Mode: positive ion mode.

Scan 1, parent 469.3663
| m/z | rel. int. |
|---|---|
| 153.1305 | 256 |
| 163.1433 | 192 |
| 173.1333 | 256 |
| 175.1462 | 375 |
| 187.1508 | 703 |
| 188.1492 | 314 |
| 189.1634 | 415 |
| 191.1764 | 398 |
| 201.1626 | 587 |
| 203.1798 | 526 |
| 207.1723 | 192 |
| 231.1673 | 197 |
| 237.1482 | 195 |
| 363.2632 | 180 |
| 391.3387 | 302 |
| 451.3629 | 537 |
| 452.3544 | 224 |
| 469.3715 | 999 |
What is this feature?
Fragments with one fitting formula: 173.1333 C13H17+, 163.1433 C7H19N2O2+. RT 474 s.

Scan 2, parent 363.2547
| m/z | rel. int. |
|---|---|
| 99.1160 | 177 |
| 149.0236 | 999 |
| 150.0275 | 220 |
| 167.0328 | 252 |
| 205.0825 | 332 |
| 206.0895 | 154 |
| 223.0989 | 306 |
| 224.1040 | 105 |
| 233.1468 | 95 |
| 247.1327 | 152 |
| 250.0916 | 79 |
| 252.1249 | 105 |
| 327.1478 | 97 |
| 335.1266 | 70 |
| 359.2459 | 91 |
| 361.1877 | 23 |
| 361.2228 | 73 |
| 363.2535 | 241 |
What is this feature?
Tentative composition C22H35O4+. RT 471 s.
Chance of each structure for C22H34O4 [M+H]+: 0.28 Butyl decyl phthalate, CCCCCCCCCCOC(=O)c1ccccc1C(=O)OCCCC | 0.72 other
Peaks: 99.1160 C7H15+ | 149.0236 C8H5O3+ | 167.0328 C8H7O4+ | 247.1327 C15H19O3+ | 363.2535 C22H35O4+ precursor

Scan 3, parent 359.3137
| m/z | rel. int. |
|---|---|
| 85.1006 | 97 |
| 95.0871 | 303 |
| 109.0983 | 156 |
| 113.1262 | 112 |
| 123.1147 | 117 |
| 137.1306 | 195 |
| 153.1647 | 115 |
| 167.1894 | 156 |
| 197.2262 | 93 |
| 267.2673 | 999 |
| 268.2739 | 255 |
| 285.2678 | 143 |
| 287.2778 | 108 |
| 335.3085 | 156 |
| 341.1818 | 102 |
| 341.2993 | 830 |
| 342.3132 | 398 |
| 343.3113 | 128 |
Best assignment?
Ion formula C21H43O4+; adduct and structure open. This scan alone may not settle the call. RT 462 s.

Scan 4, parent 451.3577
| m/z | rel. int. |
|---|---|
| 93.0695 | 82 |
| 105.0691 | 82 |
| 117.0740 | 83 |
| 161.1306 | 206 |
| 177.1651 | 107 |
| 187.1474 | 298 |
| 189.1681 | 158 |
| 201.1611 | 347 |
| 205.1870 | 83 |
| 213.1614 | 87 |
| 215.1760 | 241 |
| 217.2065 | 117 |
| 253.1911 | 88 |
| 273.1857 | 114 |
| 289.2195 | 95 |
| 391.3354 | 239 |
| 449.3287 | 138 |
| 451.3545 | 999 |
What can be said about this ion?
Tentative composition C31H47O2+. RT 474 s.

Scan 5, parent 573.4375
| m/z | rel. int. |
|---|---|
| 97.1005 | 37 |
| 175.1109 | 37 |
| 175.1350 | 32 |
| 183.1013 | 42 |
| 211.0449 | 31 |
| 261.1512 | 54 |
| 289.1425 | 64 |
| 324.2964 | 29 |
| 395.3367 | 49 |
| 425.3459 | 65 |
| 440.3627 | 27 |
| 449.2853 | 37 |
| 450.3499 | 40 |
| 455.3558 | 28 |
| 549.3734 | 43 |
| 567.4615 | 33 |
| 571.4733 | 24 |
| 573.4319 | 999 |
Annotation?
Tentative composition C30H62NaO8+. Another ion of the same compound would help confirm this. RT 468 s.

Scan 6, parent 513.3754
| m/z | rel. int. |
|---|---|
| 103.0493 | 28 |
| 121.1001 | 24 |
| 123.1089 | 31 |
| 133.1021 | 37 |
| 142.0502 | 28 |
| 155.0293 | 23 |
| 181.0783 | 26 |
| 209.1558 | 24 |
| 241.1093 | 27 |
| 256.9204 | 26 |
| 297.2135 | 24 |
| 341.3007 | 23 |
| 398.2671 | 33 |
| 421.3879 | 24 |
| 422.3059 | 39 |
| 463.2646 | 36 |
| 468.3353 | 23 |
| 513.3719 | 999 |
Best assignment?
Tentative composition C33H51O4+. The selected precursor is its M+2 isotope peak. RT 479 s.

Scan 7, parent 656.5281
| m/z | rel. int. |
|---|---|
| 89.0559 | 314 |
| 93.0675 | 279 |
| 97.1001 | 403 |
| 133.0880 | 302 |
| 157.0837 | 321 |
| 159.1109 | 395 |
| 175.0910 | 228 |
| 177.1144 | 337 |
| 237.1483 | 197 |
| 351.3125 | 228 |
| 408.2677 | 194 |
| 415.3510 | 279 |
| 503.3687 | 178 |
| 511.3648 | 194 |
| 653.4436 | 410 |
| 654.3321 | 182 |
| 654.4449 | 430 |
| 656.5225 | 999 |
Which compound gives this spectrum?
Fragments with one fitting formula: 97.1001 C7H13+. RT 465 s.

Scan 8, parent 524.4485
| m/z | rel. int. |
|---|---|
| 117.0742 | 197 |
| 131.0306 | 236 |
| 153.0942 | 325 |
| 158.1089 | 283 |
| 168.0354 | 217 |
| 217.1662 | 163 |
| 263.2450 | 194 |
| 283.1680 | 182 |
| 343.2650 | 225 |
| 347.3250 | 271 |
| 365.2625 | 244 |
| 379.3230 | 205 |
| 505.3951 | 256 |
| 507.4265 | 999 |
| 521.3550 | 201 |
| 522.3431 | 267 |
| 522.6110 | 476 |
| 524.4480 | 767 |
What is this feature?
Tentative composition C28H62NO7+. This scan alone may not settle the call. Some main peaks are unassigned, so the spectrum may be mixed. RT 470 s.

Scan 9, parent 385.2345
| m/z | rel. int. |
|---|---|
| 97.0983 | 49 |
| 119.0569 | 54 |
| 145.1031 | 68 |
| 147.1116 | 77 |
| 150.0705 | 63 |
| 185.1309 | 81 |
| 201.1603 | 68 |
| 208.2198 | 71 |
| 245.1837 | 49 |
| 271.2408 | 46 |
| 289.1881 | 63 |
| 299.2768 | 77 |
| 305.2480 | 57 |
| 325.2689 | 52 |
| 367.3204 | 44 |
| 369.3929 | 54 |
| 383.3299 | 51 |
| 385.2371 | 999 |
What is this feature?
Tentative composition C22H34NaO4+. RT 471 s.

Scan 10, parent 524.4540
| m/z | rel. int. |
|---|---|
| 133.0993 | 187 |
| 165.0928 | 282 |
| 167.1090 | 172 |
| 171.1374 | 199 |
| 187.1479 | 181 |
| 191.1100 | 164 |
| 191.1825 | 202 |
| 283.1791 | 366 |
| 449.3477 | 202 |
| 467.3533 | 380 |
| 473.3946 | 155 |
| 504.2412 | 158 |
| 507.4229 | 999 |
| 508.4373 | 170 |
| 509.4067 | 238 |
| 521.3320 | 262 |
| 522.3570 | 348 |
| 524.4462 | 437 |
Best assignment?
Ion formula C28H62NO7+; adduct and structure open. This scan alone may not settle the call. Some main peaks are unassigned, so the spectrum may be mixed. RT 468 s.

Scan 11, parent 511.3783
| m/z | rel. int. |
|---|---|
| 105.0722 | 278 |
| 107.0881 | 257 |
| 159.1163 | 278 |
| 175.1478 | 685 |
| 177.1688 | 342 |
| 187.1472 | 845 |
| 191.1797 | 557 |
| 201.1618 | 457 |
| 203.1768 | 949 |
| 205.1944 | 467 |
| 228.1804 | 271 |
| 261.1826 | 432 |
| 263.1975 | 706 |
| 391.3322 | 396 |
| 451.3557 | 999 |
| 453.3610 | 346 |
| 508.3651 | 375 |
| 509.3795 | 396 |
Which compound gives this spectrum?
Mass differences fit C2H4O2 to 451.3557. Fragments with one fitting formula: 159.1163 C12H15+. RT 474 s.

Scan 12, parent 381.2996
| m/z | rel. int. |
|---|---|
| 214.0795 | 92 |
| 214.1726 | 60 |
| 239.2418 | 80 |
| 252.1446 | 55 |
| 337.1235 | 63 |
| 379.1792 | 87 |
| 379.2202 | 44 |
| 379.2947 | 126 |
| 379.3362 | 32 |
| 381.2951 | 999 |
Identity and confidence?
Tentative composition C21H42NaO4+. Another ion of the same compound would help confirm this. RT 462 s.

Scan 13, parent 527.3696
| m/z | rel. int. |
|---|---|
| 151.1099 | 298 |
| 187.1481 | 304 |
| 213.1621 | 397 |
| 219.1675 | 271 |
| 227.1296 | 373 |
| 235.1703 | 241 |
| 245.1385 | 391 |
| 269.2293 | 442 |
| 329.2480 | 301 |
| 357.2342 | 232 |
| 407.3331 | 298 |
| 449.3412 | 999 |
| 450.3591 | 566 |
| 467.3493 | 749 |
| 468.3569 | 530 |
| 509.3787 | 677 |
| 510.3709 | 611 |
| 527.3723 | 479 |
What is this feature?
Tentative composition C33H51O5+. This scan alone may not settle the call. RT 466 s.

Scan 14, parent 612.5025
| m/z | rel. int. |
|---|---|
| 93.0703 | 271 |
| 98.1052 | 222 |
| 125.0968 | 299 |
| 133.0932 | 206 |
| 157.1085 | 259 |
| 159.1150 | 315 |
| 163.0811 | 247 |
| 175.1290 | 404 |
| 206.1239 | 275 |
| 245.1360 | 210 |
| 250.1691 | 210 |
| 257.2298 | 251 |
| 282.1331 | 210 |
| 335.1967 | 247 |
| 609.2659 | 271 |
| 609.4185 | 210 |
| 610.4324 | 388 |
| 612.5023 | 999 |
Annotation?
Tentative composition C32H70NO9+. This scan alone may not settle the call. RT 467 s.

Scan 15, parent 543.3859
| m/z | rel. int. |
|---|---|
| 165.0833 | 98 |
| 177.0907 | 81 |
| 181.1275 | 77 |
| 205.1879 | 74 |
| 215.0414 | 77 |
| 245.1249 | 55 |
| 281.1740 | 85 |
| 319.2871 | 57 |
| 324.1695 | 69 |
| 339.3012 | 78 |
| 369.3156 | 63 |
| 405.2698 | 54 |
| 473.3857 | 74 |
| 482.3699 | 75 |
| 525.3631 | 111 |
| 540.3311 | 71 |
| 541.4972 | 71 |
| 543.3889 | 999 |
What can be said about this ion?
Tentative composition C28H56NaO8+. Another ion of the same compound would help confirm this. RT 463 s.

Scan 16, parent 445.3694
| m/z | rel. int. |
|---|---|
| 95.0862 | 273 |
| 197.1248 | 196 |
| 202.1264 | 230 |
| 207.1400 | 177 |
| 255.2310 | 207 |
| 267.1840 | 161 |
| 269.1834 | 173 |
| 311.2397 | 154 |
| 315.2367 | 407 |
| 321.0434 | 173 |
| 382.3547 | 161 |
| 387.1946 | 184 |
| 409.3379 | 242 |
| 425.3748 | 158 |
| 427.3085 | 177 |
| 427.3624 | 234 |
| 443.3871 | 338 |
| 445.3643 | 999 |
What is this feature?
Tentative composition C29H49O3+. This scan alone may not settle the call. Some main peaks are unassigned, so the spectrum may be mixed. RT 461 s.

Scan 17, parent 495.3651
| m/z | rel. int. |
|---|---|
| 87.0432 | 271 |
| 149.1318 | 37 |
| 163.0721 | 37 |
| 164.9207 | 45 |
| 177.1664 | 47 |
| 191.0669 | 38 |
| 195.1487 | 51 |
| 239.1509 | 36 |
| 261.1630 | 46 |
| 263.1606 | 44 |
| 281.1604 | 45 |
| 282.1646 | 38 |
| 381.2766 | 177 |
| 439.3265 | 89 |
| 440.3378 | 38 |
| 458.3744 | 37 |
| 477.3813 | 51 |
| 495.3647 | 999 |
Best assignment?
Ion formula C27H52NaO6+; adduct and structure open. Another ion of the same compound would help confirm this. RT 464 s.

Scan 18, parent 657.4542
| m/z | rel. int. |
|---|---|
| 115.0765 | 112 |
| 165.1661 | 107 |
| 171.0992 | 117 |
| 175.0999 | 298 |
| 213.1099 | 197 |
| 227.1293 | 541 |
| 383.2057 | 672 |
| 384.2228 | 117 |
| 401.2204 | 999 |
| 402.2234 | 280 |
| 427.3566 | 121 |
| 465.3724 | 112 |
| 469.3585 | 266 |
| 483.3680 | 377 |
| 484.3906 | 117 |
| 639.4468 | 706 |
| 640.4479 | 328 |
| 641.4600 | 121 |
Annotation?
Tentative composition C36H65O10+. This scan alone may not settle the call. RT 477 s.

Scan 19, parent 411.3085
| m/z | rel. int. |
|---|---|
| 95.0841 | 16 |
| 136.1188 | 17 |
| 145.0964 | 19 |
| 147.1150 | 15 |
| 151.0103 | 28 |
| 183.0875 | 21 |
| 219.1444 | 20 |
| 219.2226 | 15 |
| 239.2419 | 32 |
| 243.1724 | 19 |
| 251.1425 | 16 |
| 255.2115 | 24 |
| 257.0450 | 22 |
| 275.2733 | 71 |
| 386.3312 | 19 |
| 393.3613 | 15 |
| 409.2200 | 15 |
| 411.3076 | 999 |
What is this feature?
Tentative composition C24H43O5+. This scan alone may not settle the call. RT 471 s.

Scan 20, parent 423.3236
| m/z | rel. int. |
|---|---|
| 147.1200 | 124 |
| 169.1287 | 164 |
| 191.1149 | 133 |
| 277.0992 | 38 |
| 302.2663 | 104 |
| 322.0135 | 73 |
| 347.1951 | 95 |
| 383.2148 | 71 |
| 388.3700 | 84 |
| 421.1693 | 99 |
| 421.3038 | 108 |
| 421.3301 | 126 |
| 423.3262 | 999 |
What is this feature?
Tentative composition C27H44NaO2+. Another ion of the same compound would help confirm this. RT 478 s.

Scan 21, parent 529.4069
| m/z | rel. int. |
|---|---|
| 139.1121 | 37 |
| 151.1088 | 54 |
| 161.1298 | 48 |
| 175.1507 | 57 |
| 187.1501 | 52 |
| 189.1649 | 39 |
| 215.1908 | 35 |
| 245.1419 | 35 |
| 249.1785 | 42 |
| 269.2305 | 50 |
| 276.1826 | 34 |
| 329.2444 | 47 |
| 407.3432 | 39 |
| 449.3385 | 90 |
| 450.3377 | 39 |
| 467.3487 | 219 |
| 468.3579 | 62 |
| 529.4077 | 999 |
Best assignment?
Ion formula C28H58NaO7+; adduct and structure open. Another ion of the same compound would help confirm this. RT 468 s.

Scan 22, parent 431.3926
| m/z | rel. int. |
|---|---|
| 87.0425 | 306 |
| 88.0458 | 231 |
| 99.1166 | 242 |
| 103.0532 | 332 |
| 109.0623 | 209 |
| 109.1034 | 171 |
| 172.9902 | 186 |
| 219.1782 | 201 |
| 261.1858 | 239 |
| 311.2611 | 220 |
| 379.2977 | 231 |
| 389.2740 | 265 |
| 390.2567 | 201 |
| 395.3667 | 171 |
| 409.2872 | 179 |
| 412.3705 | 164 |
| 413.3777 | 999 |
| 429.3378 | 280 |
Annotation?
Fragments with one fitting formula: 99.1166 C7H15+. RT 468 s.

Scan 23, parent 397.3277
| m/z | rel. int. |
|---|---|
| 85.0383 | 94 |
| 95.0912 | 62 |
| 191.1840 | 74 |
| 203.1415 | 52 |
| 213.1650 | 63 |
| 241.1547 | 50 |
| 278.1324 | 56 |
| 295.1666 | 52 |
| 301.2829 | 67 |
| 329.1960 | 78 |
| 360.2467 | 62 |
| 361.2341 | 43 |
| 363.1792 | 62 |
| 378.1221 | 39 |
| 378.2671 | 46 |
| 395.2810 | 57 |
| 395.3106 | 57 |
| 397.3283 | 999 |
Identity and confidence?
Ion formula C22H46NaO4+; adduct and structure open. Another ion of the same compound would help confirm this. RT 472 s.

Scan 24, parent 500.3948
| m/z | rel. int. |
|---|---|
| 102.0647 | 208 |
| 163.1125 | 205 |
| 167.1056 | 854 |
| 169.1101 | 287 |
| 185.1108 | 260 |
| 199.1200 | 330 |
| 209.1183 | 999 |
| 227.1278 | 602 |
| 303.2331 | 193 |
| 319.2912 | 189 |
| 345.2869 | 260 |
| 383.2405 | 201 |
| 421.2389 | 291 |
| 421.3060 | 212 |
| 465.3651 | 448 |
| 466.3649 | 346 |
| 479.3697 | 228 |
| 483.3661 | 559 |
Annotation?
Tentative composition C28H54NO6+. RT 476 s.
Peaks: 163.1125 C11H15O+ | 167.1056 C10H15O2+ | 209.1183 C12H17O3+ | 227.1278 C12H19O4+ | 466.3649 C28H50O5+• | 483.3661 C28H51O6+ (loss of NH3)

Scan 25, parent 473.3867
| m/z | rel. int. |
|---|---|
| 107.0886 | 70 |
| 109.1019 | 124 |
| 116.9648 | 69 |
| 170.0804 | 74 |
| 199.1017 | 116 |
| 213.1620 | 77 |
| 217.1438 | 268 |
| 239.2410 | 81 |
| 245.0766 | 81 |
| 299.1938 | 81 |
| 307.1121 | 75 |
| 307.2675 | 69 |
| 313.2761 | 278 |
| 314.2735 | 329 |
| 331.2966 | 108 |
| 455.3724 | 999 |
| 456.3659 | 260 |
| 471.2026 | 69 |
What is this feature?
Tentative composition C27H53O6+. RT 464 s.
Peaks: 109.1019 C8H13+ | 213.1620 C16H21+ | 217.1438 C11H21O4+ | 455.3724 C27H51O5+ (loss of H2O)

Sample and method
Source: Homo sapiens
MS platform: maXis
Study design: Skin swabs from people with psoriasis and healthy volunteers were sampled at several body sites (leg, arm, back, hand) to map skin molecules. The design compares psoriasis with healthy skin and includes swab blanks, buffer blanks and QC mixes.
Preparation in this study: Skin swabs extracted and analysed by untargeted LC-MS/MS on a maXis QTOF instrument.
Material: skin swab
Clinical group: psoriasis
Dataset: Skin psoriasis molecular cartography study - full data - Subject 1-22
Keywords: Skin, Psoriasis
